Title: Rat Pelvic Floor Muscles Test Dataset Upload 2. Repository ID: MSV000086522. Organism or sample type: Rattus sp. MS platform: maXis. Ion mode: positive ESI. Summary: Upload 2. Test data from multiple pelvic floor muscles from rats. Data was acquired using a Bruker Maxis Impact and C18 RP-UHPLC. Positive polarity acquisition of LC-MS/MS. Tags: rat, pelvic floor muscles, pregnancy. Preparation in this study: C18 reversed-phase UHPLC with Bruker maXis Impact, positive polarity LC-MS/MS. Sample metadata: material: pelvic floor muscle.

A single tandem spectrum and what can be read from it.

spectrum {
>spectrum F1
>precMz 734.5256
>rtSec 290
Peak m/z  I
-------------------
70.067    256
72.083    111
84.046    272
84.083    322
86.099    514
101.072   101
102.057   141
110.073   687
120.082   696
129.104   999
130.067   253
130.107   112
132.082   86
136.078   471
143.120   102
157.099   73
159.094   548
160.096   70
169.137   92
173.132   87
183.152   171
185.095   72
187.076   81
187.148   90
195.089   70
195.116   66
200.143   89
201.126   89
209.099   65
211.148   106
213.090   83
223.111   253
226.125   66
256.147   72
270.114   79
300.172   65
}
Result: Small ions: 173.132 C13H17+, 101.072 C4H9N2O+.
